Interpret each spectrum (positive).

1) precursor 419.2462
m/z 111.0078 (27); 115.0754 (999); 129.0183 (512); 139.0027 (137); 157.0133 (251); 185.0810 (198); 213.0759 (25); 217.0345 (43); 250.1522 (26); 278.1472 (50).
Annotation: Tentative composition C20H36NO8+. The selected precursor is its M+1 isotope peak. Estimated probability 0.53. Observed at 603 s.

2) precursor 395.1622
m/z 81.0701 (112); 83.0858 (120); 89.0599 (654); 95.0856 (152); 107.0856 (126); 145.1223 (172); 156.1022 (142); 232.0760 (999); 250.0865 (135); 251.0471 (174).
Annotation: Tentative composition C22H28KO4+. This ion alone may not settle the call. Estimated probability 0.56. Observed at 621 s.
Fragment ions: 81.0701 C6H9+; 83.0858 C6H11+; 95.0856 C7H11+; 107.0856 C8H11+; 145.1223 C8H17O2+; 251.0471 C14H12KO2+

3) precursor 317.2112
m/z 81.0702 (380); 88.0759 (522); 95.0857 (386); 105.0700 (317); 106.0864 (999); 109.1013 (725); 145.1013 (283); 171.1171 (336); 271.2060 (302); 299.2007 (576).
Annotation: Ion formula C20H29O3+; adduct and structure open. Estimated probability 1.00. Observed at 626 s.
Fragment ions: 81.0702 C6H9+; 95.0857 C7H11+; 105.0700 C8H9+; 109.1013 C8H13+; 145.1013 C11H13+; 171.1171 C13H15+; 271.2060 C19H27O+ (CH2O2 lost); 299.2007 C20H27O2+ (H2O lost)

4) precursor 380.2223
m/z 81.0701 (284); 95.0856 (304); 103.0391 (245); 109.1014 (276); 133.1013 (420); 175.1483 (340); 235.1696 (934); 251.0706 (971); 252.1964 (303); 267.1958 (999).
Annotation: Ion formula C24H30NO3+; adduct and structure open. Estimated probability 0.96. Observed at 634 s.
Fragment ions: 81.0701 C6H9+; 95.0856 C7H11+; 103.0391 C4H7O3+; 109.1014 C8H13+; 133.1013 C10H13+; 175.1483 C13H19+; 235.1696 C15H23O2+; 251.0706 C16H11O3+

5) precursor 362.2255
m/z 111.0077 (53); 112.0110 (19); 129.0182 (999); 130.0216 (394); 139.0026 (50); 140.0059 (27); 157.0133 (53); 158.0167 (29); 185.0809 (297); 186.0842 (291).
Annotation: [M+H]+ of C18H32O7; probably Tributyl citrate, CCCCOC(=O)CC(O)(CC(=O)OCCCC)C(=O)OCCCC or a near isomer. The selected precursor is its M+1 isotope peak. Estimated probability 0.87. Observed at 636 s.

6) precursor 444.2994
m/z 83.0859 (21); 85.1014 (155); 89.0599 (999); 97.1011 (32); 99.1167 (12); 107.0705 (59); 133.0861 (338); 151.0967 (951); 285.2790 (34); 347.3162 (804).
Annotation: [M+NH4]+ of C20H42O7S; probably 2-[2-(2-tetradecoxyethoxy)ethoxy]ethyl hydrogen sulfate, CCCCCCCCCCCCCCOCCOCCOCCOS(=O)(=O)O or a near isomer. Likely class: Organic sulfuric acids and derivatives. Estimated probability 0.72. Observed at 725 s.
Fragment ions: 85.1014 C6H13+; 89.0599 C4H9O2+; 107.0705 C4H11O3+; 133.0861 C6H13O3+; 151.0967 C6H15O4+; 347.3162 C20H43O4+ (H3NO3S lost)
Possible structures for C20H42O7S [M+NH4]+ (probability): 0.72 2-[2-(2-tetradecoxyethoxy)ethoxy]ethyl hydrogen sulfate, CCCCCCCCCCCCCCOCCOCCOCCOS(=O)(=O)O; 0.28 not listed

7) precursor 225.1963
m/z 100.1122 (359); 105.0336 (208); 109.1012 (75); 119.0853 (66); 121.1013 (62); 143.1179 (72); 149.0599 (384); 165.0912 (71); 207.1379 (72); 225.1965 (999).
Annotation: Ion formula C13H25N2O+; adduct and structure open. Estimated probability 0.93. Observed at 859 s.
Fragment ions: 100.1122 C6H14N+; 105.0336 C7H5O+; 109.1012 C8H13+; 119.0853 C9H11+; 121.1013 C9H13+; 143.1179 C7H15N2O+ (C6H10 lost); 225.1965 precursor

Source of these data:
Source given for the study: environmental samples
Mass spectrometer: Q Exactive
Study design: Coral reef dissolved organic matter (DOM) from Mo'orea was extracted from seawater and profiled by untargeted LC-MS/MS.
Method: Q Exactive LC-MS/MS, PPL extract
Setting: coral reef, Mo'orea
Material: seawater DOM (PPL extract)
Study: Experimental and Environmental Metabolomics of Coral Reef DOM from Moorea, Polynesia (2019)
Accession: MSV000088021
